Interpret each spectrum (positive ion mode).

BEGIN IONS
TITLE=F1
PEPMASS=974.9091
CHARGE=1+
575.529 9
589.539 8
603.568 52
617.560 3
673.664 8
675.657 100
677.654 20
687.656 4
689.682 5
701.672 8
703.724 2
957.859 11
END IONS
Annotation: Assigned ions: 689.682 C46H89O3+, 589.539 C35H73O6+. Ion formula probably C62H120NO6+. Elutes at 30.5 min.

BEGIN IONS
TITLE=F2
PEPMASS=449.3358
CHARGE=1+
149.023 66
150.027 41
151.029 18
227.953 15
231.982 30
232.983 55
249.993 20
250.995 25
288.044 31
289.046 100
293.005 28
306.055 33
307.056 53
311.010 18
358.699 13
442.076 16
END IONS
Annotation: Ion formula probably C26H45N2O4+. This scan alone may not settle the call. Elutes at 30.6 min.

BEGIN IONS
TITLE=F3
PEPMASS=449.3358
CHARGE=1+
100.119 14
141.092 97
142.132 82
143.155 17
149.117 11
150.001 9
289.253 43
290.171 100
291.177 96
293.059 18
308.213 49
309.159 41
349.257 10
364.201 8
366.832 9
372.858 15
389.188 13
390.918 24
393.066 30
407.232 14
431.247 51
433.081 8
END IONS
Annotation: Ion formula probably C26H45N2O4+. This scan alone may not settle the call. Some main peaks are unassigned, so the spectrum may be mixed. Elutes at 30.6 min.

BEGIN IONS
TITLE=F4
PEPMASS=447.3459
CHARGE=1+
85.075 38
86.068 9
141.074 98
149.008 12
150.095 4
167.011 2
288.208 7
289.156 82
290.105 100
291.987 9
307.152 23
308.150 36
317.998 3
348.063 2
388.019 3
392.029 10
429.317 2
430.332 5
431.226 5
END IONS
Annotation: Ion formula probably C28H47O4+. This scan alone may not settle the call. Some main peaks are unassigned, so the spectrum may be mixed. Elutes at 30.7 min.

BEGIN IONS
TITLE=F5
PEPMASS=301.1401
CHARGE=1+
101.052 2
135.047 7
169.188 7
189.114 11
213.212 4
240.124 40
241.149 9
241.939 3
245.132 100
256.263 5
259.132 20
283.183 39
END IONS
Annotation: The ion is C16H22NaO4+. This scan alone may not settle the call. Elutes at 30.9 min.

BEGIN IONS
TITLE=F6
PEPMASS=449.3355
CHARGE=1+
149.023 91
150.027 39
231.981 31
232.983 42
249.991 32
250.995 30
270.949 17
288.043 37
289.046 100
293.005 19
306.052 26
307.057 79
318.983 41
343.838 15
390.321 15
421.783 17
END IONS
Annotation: Ion formula probably C26H45N2O4+. This scan alone may not settle the call. Elutes at 31.0 min.

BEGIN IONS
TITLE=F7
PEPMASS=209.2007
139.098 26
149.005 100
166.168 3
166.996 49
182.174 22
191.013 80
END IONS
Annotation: Likely siloxane background ion. This scan alone may not settle the call. (p = 0.93). Elutes at 31.0 min.

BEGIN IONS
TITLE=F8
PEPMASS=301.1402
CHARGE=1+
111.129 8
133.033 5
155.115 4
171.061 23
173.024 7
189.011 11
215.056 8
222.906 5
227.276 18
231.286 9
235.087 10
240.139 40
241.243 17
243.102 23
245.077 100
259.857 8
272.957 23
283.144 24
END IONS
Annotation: Ion formula probably C16H22NaO4+. Elutes at 31.1 min.

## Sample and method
Sample origin: Homo sapiens
Material: plasma
Method: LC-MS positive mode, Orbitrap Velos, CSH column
Extract: modified Folch chloroform/methanol
Data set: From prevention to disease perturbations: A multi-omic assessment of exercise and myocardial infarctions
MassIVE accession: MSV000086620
